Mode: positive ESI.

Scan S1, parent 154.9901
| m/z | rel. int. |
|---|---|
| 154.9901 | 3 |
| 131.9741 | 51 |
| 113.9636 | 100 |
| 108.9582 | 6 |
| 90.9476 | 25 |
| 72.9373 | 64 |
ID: Reads as inorganic or metal-containing ion. Retention 502 s.

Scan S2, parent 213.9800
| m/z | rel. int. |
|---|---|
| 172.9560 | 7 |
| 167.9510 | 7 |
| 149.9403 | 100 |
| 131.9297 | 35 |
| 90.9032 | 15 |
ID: Reads as inorganic or metal-containing ion. Retention 500 s.

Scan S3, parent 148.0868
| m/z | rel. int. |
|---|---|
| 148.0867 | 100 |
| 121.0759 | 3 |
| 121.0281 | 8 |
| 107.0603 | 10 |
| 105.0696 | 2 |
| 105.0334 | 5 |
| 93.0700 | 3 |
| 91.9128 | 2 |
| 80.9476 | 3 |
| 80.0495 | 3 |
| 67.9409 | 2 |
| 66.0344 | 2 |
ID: The ion is C8H10N3+. Retention 493 s.

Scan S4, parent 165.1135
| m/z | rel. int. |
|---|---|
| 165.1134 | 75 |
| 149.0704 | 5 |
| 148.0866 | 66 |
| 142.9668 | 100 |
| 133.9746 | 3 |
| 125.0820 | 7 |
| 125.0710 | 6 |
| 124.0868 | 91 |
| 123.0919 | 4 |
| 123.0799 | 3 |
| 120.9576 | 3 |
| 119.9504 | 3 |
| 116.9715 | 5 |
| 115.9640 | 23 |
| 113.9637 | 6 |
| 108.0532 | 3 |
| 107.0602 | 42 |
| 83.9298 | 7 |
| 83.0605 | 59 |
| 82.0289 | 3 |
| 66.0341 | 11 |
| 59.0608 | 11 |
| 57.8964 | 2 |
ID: Tentative composition C8H13N4+. Retention 496 s.
Peak formulas, by exact mass: 59.0608 C2H7N2+; 66.0341 C4H4N+; 83.0605 C4H7N2+; 107.0602 C6H7N2+; 124.0868 C6H10N3+; 125.0820 C5H9N4+; 148.0866 C8H10N3+; 165.1134 precursor

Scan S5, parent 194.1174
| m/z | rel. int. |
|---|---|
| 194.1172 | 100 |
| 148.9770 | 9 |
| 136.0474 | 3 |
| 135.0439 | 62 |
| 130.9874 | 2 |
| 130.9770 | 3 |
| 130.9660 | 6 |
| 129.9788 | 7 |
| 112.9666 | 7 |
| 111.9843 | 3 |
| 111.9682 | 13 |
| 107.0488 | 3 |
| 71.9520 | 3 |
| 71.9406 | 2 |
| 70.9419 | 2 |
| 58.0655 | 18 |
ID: Tentatively (4-carboxyphenyl)methyl-trimethylazanium, C[N+](C)(C)Cc1ccc(C(=O)O)cc1 (C11H16NO2, [M]+). Retention 494 s.
Peak formulas, by exact mass: 58.0655 C3H8N+; 107.0488 C7H7O+; 135.0439 C8H7O2+; 194.1172 precursor
Possible structures for C11H16NO2 [M]+ (probability): (4-carboxyphenyl)methyl-trimethylazanium, C[N+](C)(C)Cc1ccc(C(=O)O)cc1 (53%); not listed (47%)

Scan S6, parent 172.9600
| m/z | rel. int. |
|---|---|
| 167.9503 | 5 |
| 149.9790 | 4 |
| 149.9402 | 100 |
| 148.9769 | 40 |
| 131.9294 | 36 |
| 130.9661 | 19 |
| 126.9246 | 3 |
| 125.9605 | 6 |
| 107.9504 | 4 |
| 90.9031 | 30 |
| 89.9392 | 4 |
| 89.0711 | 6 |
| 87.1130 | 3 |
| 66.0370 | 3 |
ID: Reads as inorganic or metal-containing ion. Retention 503 s.

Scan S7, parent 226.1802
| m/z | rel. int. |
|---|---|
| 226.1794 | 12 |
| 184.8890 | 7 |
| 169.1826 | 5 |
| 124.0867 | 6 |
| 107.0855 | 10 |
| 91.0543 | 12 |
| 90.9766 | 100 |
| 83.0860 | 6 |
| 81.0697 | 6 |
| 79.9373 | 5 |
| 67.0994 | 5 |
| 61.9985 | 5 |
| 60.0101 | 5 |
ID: Tentative composition C13H24NO2+. A better scan would help confirm this. Much of the strong signal is not assigned to this ion. Retention 491 s.

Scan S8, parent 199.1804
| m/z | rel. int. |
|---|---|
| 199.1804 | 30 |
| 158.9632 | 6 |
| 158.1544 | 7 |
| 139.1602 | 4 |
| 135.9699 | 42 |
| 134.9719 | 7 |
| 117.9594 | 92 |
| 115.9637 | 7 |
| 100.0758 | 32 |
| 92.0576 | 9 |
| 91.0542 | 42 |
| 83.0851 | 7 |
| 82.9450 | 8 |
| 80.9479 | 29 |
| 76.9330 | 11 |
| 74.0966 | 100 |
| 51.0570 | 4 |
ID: Likely formula C11H22N2O ([M+H]+, ion C11H23N2O+). Retention 499 s.

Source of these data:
MS platform: Q Exactive
Study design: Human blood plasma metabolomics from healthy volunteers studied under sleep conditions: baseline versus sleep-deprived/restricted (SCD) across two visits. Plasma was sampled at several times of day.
Method: C18 positive mode Q Exactive
Run type: blank
Title: ONR Primary - Human-Plasma
